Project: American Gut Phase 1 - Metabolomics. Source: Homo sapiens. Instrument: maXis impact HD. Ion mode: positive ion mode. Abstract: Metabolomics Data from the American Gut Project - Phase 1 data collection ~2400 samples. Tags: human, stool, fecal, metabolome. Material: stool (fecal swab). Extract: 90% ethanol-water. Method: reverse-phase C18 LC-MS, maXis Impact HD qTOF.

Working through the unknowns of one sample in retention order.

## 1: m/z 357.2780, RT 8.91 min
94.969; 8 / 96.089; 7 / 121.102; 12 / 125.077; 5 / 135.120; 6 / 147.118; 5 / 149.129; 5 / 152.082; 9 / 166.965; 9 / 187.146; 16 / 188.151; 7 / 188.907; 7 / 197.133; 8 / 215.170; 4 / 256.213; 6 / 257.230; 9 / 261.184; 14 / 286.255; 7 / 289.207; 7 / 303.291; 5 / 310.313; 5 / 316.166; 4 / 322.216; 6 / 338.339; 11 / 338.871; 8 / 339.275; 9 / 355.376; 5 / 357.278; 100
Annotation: Ion formula C24H37O2+; adduct and structure open. This scan alone may not settle the call.

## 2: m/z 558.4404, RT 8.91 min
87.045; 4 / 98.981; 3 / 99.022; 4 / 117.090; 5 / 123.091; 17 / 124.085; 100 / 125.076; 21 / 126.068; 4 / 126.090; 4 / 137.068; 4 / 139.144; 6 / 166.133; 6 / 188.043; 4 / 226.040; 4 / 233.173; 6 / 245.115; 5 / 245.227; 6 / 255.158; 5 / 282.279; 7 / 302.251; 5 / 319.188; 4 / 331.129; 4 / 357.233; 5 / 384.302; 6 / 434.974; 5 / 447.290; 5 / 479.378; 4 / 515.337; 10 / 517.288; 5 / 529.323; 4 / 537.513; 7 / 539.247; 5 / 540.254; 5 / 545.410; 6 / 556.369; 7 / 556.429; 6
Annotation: Fragments with one fitting formula: 166.133 C9H16N3+, 124.085 C6H10N3+, 123.091 C7H11N2+. No formula scored well. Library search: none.

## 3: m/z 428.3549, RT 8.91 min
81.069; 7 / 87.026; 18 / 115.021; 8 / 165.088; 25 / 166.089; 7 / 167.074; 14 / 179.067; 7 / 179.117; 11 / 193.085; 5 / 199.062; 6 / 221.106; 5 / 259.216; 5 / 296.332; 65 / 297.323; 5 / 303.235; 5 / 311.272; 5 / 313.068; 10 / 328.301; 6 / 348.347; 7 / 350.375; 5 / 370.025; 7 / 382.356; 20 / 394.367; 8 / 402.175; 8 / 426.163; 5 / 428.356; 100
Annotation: Losses from the precursor: H2S to 394.367. Fragments with one fitting formula: 81.069 C6H9+. No formula scored well. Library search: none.

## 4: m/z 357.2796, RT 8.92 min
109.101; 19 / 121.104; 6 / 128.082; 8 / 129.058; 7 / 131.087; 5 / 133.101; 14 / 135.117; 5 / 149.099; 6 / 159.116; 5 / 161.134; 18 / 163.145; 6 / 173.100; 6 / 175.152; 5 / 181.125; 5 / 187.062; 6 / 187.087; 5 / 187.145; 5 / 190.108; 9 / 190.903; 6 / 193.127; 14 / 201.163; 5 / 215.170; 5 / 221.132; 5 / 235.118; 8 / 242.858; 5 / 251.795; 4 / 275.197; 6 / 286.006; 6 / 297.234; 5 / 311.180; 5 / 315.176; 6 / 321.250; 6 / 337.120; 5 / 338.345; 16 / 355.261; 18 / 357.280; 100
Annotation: Fragments with one fitting formula: 159.116 C12H15+, 135.117 C10H15+, 133.101 C10H13+, 109.101 C8H13+. No formula scored well. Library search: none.

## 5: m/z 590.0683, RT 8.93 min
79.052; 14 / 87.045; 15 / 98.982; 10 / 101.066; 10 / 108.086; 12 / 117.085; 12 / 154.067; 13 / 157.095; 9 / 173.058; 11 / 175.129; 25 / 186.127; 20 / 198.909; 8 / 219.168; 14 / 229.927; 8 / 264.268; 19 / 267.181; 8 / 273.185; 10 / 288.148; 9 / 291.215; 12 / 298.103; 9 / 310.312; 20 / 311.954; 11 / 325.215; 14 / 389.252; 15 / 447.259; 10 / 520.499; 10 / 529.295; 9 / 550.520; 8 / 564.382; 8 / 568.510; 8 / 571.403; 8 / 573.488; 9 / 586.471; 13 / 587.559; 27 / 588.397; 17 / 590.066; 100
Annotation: Reads as inorganic or metal-containing ion. This scan alone may not settle the call. Estimated probability 0.69.

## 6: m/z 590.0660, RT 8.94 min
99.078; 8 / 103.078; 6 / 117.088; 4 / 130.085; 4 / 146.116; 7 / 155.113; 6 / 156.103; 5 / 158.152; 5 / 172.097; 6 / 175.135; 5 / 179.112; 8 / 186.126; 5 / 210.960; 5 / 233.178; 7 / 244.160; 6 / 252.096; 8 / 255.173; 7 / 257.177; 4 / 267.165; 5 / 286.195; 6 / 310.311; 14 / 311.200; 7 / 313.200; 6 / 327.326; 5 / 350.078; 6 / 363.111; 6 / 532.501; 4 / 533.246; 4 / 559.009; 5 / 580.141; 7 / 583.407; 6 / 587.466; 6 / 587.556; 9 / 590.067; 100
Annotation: Reads as inorganic or metal-containing ion. This scan alone may not settle the call. Estimated probability 0.78.

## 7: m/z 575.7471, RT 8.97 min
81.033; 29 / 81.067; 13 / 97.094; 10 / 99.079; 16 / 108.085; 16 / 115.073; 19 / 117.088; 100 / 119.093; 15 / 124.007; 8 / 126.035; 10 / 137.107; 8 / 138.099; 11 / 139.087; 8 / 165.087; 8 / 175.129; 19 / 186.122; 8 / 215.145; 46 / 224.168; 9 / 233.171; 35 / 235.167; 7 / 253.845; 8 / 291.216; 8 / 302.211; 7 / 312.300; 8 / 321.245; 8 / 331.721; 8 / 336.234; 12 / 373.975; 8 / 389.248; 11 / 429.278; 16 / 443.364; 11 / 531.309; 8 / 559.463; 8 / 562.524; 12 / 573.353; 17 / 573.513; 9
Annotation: Fragments with one fitting formula: 139.087 C7H11N2O+, 137.107 C8H13N2+. No formula scored well. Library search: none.

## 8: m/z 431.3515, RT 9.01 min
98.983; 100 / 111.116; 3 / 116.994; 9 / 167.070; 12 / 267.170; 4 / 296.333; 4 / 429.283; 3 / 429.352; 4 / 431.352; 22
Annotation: Best ion formula, uncertain: C28H47O3+. This scan alone may not settle the call. Some main peaks are unassigned, so the spectrum may be mixed.

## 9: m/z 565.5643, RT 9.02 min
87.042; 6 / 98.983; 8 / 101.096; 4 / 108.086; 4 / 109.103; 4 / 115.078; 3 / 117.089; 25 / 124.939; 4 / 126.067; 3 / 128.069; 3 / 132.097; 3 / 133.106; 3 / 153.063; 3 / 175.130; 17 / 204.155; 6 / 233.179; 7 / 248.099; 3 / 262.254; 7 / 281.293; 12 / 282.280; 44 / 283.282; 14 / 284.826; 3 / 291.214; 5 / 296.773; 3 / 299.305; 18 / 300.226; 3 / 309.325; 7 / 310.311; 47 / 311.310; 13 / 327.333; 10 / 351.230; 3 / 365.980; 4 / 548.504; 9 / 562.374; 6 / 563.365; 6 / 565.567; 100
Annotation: Best ion formula, uncertain: C36H73N2O2+. This scan alone may not settle the call.

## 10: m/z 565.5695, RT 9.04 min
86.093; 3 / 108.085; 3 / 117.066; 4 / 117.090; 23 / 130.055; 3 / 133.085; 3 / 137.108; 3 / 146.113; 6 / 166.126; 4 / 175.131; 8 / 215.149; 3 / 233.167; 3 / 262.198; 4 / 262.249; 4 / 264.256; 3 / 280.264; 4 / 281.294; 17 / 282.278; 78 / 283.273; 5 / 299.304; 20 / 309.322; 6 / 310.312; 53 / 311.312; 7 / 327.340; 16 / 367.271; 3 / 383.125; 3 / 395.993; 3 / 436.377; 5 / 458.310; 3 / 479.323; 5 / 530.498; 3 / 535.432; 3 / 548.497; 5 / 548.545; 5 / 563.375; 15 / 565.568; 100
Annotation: Best ion formula, uncertain: C36H73N2O2+. This scan alone may not settle the call. Estimated probability 0.88.
Possible structures for C36H72N2O2 [M+H]+ (probability): N-[2-(hexadecanoylamino)ethyl]octadecanamide, CCCCCCCCCCCCCCCCCC(=O)NCCNC(=O)CCCCCCCCCCCCCCC (24%) | N-[4-(hexadecanoylamino)butyl]hexadecanamide, CCCCCCCCCCCCCCCC(=O)NCCCCNC(=O)CCCCCCCCCCCCCCC (7%) | 2-[1-(octadecanoylamino)ethyl]hexadecanamide, CCCCCCCCCCCCCCCCCC(=O)NC(C)C(CCCCCCCCCCCCCC)C(N)=O (3%) | none of these (66%)

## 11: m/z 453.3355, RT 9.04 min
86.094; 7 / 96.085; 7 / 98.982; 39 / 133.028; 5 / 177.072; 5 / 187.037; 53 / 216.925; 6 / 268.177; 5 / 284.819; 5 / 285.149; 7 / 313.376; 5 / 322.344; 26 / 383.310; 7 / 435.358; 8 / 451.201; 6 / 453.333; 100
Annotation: Best ion formula, uncertain: C30H45O3+.

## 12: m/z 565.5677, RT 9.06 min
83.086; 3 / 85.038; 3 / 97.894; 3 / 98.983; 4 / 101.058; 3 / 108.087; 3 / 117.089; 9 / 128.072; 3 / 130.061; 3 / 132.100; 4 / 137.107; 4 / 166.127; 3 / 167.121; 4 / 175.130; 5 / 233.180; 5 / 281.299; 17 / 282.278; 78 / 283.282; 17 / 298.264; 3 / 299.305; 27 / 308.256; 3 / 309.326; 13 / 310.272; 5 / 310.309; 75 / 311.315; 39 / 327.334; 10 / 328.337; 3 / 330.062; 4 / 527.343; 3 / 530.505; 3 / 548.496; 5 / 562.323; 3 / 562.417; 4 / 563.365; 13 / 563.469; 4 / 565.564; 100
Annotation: Best ion formula, uncertain: C36H73N2O2+. Estimated probability 0.57.
Possible structures for C36H72N2O2 [M+H]+ (probability): N-[2-(hexadecanoylamino)ethyl]octadecanamide, CCCCCCCCCCCCCCCCCC(=O)NCCNC(=O)CCCCCCCCCCCCCCC (22%) | N-[4-(hexadecanoylamino)butyl]hexadecanamide, CCCCCCCCCCCCCCCC(=O)NCCCCNC(=O)CCCCCCCCCCCCCCC (8%) | none of these (70%)

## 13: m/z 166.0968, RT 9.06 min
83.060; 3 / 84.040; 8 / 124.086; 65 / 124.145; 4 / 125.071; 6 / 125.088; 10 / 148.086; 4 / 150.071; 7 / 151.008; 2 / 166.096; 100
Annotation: Losses from the precursor: C2H2O to 124.086. C8H12N3O+; most likely C8H11N3O as [M+H]+. No structure assigned. Estimated probability 0.88.
Possible structures for C8H11N3O [M+H]+ (probability): CC(=O)Nc1ccc(C)c(N)n1 (in silico) (8%) | CC(=O)Nc1cc(C)cc(N)n1 (in silico) (4%) | CC(=O)Nc1nc(N)ccc1C (in silico) (3%) | none of these (85%)

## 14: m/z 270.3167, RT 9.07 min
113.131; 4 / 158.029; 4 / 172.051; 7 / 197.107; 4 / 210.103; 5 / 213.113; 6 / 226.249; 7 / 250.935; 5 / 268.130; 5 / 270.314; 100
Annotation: Best ion formula, uncertain: C18H40N+. This scan alone may not settle the call.

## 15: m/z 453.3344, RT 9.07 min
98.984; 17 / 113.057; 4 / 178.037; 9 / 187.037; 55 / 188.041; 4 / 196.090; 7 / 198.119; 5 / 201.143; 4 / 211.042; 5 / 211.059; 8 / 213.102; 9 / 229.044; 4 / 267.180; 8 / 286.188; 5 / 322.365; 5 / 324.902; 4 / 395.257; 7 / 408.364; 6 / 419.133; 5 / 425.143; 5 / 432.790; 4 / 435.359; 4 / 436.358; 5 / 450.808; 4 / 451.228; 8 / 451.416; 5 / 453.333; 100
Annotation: Best ion formula, uncertain: C30H45O3+. This scan alone may not settle the call.

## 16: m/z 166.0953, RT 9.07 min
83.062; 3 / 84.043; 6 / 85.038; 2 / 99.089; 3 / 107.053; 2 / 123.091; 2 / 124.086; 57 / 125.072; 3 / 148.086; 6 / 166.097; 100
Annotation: C8H12N3O+; most likely C8H11N3O as [M+H]+. No structure assigned. Estimated probability 0.89.
Possible structures for C8H11N3O [M+H]+ (probability): CC(=O)Nc1ccc(C)c(N)n1 (in silico) (8%) | CC(=O)Nc1cc(C)cc(N)n1 (in silico) (4%) | CC(=O)Nc1nc(N)ccc1C (in silico) (3%) | none of these (85%)
